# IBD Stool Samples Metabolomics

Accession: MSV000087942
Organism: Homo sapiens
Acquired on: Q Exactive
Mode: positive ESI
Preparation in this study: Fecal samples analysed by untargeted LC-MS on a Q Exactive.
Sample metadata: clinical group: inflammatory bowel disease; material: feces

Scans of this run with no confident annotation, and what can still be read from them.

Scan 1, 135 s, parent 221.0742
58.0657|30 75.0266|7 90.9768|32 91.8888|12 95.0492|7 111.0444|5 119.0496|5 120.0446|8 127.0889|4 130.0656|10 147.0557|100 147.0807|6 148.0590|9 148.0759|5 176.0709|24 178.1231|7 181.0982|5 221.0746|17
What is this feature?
By mass alone: 130.0656 C9H8N+, 95.0492 C6H7O+.

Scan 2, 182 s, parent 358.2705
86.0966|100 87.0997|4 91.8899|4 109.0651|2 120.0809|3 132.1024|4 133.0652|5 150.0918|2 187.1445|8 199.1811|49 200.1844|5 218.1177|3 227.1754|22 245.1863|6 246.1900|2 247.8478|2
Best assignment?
Likely formula C18H35N3O4 ([M+H]+, ion C18H36N3O4+).
Ranked candidates for C18H35N3O4 [M+H]+: Leu-leu-leu, CC(C)CC(N)C(=O)NC(CC(C)C)C(=O)NC(CC(C)C)C(=O)O 15% | Ile-Ile-Ile, CCC(C)C(N)C(=O)NC(C(=O)NC(C(=O)O)C(C)CC)C(C)CC 4% | something else 81%
Fragment ions: 86.0966 C5H12N+ | 132.1024 C6H14NO2+ | 133.0652 C9H9O+ | 187.1445 C9H19N2O2+ | 199.1811 C11H23N2O+ | 227.1754 C12H23N2O2+ | 245.1863 C12H25N2O3+

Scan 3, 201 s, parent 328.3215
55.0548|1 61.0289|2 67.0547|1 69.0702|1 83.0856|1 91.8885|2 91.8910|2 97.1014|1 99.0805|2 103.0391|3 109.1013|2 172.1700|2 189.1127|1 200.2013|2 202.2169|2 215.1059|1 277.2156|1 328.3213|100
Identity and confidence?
Ion formula probably C20H42NO2+.
Fragment ions: 55.0548 C4H7+ | 61.0289 C2H5O2+ | 67.0547 C5H7+ | 69.0702 C5H9+ | 83.0856 C6H11+ | 97.1014 C7H13+ | 99.0805 C6H11O+ | 109.1013 C8H13+ | 172.1700 C10H22NO+ | 200.2013 C12H26NO+ | 202.2169 C12H28NO+ | 328.3213 C20H42NO2+ (precursor)

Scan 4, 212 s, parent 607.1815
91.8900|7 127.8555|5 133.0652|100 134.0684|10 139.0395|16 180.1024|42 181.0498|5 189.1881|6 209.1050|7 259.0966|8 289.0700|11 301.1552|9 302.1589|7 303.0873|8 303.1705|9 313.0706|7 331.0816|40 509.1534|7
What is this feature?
Likely formula C32H30O12 ([M+H]+, ion C32H31O12+).
Fragment ions: 133.0652 C9H9O+ | 139.0395 C7H7O3+ | 181.0498 C9H9O4+ | 259.0966 C15H15O4+ | 303.0873 C16H15O6+ | 313.0706 C17H13O6+ | 331.0816 C17H15O7+

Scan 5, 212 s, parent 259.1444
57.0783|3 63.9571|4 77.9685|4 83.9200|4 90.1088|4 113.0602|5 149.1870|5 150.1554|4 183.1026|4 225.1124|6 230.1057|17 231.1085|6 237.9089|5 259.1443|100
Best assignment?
The ion is C15H19N2O2+. A better scan would help confirm this.

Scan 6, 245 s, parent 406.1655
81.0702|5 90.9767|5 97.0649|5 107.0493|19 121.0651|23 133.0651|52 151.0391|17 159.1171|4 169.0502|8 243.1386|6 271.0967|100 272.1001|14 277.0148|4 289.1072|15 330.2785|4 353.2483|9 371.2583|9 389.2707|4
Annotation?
Ion formula probably C24H24NO5+.
Fragment ions: 81.0702 C6H9+ | 97.0649 C6H9O+ | 107.0493 C7H7O+ | 121.0651 C8H9O+ | 133.0651 C9H9O+ | 151.0391 C8H7O3+ | 159.1171 C12H15+ | 169.0502 C8H9O4+ | 243.1386 C16H19O2+ | 271.0967 C16H15O4+ | 289.1072 C16H17O5+

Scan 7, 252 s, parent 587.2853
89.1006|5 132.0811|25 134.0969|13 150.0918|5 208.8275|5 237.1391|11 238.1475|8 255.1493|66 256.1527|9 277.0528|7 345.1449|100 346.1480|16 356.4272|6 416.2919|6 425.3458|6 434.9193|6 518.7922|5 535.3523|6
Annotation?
Likely formula C33H38N4O6 ([M+H]+, ion C33H39N4O6+).
Fragment ions: 132.0811 C9H10N+ | 134.0969 C9H12N+ | 150.0918 C9H12NO+ | 237.1391 C16H17N2+ | 255.1493 C16H19N2O+ | 345.1449 C18H21N2O5+

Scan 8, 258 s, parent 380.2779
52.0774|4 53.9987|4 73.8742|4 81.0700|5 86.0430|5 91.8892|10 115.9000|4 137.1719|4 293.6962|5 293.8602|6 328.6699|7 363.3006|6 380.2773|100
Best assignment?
The ion is C20H39NNaO4+. Another ion of the same compound would help confirm this.

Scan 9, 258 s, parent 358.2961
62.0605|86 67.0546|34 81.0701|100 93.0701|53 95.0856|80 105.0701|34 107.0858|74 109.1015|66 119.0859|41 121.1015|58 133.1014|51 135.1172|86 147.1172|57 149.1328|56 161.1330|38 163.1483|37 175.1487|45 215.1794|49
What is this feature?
Formula candidates: C20H40NO4+ 0.78. Assuming C20H40NO4+: fragments: 175.1487 C13H19+, 163.1483 C12H19+, 161.1330 C12H17+, 149.1328 C11H17+, 147.1172 C11H15+, 135.1172 C10H15+, 133.1014 C10H13+, 121.1015 C9H13+, 119.0859 C9H11+, 109.1015 C8H13+, 107.0858 C8H11+, 105.0701 C8H9+, 95.0856 C7H11+, 93.0701 C7H9+, 81.0701 C6H9+, 67.0546 C5H7+.

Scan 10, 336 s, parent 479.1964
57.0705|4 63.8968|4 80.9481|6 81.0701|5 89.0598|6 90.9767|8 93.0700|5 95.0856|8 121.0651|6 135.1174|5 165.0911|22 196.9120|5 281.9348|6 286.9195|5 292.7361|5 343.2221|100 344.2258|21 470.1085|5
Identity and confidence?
By mass alone: 121.0651 C8H9O+, 95.0856 C7H11+, 93.0700 C7H9+, 89.0598 C4H9O2+.

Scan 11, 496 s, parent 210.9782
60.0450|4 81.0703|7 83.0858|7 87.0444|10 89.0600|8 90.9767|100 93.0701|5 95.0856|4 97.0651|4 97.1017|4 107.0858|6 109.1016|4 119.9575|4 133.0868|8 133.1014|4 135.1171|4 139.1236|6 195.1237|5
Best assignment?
No annotation.
